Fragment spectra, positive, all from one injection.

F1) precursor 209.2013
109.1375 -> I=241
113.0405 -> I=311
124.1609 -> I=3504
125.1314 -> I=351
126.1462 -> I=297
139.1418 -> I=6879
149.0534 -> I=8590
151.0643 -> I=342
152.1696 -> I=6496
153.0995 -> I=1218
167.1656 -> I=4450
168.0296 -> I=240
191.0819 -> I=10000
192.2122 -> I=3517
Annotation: The ion is C13H25N2+. A better scan would help confirm this. RT = 27.0 min

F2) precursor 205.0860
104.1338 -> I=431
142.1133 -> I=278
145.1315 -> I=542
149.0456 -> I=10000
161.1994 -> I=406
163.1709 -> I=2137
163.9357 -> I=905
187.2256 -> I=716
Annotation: Tentative composition C12H13O3+. A better scan would help confirm this. Some main peaks are unassigned, so the spectrum may be mixed. RT = 27.0 min

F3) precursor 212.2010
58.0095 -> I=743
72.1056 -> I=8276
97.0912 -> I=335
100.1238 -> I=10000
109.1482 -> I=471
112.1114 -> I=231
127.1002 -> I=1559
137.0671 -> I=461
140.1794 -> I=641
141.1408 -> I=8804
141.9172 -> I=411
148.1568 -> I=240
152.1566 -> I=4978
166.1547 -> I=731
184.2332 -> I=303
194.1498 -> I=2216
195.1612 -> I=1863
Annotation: Tentative composition C13H26NO+. RT = 27.0 min

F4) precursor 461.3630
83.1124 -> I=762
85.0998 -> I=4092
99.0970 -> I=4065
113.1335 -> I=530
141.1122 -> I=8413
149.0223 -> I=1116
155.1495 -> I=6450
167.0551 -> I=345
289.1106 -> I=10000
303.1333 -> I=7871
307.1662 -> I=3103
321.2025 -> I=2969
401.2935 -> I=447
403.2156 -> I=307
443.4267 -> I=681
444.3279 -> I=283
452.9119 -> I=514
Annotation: Tentative composition C29H49O4+. This ion alone may not settle the call. Some main peaks are unassigned, so the spectrum may be mixed. RT = 27.0 min

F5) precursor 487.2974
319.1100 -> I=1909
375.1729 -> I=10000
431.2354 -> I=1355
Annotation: Tentatively CC(C)(C)c1cc2c(c(C(C)(C)C)c1)OP(=O)(O)Oc1c(cc(C(C)(C)C)cc1C(C)(C)C)C2 (C29H43O4P, [M+H]+). Likely class: Organic phosphoric acids and derivatives. RT = 27.1 min.
Candidates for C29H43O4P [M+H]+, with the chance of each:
- CC(C)(C)c1cc2c(c(C(C)(C)C)c1)OP(=O)(O)Oc1c(cc(C(C)(C)C)cc1C(C)(C)C)C2 (0.54)
- CC(C)(C)c1ccc2c(C(C)(C)C)c1Cc1c(C(C)(C)C)ccc(c1C(C)(C)C)OP(=O)(O)O2 (0.04)
- COP1(=O)Oc2c(cc(C(C)(C)C)cc2C(C)(C)C)-c2cc(C(C)(C)C)cc(C(C)(C)C)c2O1 (0.04)
- CC(C)(C)c1cc2c(c(C(C)(C)C)c1)Cc1c(cc(C(C)(C)C)cc1C(C)(C)C)OP(=O)(O)O2 (0.04)
- not listed (0.34)
Peak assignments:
- 431.2354 = C25H36O4P+ (C4H8 lost)
- 375.1729 = C21H28O4P+
- 319.1100 = C17H20O4P+

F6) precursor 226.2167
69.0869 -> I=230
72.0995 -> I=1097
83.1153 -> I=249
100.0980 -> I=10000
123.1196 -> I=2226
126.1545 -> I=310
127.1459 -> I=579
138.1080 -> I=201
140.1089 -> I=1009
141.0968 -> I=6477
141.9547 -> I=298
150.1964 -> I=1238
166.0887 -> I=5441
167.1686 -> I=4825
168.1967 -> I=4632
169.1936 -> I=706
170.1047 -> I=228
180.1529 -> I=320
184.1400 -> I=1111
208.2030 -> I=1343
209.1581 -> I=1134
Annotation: Tentative composition C14H28NO+. A better scan would help confirm this. Some main peaks are unassigned, so the spectrum may be mixed. RT = 27.2 min

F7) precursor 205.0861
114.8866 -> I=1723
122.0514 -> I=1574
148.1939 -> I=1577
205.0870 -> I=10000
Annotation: Tentative composition C12H13O3+. A better scan would help confirm this. RT = 27.4 min

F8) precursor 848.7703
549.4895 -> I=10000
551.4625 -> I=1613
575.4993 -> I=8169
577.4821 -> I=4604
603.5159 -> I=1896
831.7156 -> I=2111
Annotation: C53H102NO6+; most likely C53H98O6 as [M+NH4]+. No structure assigned. A better scan would help confirm this. RT = 27.5 min.
Peak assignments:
- 577.4821 = C36H65O5+
- 549.4895 = C35H65O4+

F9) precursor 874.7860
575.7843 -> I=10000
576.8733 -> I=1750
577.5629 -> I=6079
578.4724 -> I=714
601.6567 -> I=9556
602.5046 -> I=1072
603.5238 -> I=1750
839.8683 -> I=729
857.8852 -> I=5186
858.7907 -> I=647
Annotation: Tentative composition C55H104NO6+. RT = 27.6 min

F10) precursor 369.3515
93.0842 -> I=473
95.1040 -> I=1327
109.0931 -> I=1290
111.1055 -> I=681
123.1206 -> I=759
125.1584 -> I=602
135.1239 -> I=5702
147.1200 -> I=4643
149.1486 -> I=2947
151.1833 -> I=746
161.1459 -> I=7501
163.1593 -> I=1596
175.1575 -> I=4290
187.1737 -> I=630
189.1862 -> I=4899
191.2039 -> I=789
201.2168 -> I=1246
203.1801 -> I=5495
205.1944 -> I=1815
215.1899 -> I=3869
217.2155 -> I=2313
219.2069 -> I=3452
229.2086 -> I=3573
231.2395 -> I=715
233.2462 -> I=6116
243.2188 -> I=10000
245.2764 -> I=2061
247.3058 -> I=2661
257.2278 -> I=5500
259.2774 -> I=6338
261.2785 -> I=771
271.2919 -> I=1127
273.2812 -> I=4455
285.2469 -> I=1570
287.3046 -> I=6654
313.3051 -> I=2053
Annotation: Tentative composition C27H45+. A better scan would help confirm this. Some main peaks are unassigned, so the spectrum may be mixed. RT = 27.7 min

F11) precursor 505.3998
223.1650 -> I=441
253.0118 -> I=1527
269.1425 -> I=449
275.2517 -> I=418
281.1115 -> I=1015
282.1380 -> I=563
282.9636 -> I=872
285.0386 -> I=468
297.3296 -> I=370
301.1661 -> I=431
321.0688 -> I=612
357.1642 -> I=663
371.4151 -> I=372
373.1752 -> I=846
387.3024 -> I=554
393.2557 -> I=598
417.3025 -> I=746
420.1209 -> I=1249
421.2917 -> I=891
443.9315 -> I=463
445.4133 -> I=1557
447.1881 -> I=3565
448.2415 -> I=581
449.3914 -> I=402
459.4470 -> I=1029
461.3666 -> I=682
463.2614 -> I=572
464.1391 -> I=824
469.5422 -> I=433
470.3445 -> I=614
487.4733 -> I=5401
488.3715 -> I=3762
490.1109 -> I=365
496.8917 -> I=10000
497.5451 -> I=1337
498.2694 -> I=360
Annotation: Tentative composition C30H53N2O4+. A better scan would help confirm this. RT = 27.7 min

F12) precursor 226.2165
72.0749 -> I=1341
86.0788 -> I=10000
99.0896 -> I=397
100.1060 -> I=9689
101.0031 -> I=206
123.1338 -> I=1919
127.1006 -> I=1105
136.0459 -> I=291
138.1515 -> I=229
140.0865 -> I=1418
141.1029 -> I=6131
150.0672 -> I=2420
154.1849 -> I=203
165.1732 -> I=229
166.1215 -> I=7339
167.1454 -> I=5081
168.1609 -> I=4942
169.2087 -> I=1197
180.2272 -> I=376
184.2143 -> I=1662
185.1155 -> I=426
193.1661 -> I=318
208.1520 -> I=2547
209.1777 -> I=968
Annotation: Tentative composition C14H28NO+. A better scan would help confirm this. Some main peaks are unassigned, so the spectrum may be mixed. RT = 27.9 min

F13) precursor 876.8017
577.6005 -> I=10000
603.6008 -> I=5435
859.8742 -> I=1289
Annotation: The ion is C55H106NO6+. A better scan would help confirm this. RT = 28.0 min

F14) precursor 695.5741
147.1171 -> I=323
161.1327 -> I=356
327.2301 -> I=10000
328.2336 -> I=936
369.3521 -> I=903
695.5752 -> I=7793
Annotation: Likely the lipid CE 20:4 (C47H76O2, [M+Na]+). RT = 28.0 min.
Peak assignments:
- 695.5752 = precursor
- 369.3521 = C27H45+
- 327.2301 = C20H32NaO2+

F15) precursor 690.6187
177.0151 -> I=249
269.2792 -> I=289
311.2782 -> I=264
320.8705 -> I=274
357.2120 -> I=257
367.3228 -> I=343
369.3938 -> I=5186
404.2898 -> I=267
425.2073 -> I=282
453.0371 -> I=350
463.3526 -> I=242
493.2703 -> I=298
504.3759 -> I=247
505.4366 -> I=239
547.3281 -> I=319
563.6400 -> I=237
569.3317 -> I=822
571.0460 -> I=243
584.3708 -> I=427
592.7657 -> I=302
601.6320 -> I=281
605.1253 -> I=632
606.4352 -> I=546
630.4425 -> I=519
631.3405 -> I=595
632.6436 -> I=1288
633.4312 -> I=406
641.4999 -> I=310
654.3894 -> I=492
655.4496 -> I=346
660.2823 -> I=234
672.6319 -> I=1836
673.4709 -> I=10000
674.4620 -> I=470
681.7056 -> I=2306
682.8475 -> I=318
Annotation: Tentative composition C47H80NO2+. A better scan would help confirm this. RT = 28.1 min

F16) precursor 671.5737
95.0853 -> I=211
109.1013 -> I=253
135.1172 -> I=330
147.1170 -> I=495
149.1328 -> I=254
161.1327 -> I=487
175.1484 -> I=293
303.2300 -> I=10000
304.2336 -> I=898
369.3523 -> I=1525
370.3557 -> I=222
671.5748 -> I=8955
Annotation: A weak lead: CE 18:2, C45H76O2, [M+Na]+. RT = 28.3 min.
Peak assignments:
- 671.5748 = precursor
- 369.3523 = C27H45+
- 303.2300 = C18H32NaO2+
- 161.1327 = C12H17+
- 147.1170 = C11H15+

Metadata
Mass spectrometer: LTQ Velos ETD
Method: LC-MS/MS lipidomics, positive mode
Run type: pooled QC
Project: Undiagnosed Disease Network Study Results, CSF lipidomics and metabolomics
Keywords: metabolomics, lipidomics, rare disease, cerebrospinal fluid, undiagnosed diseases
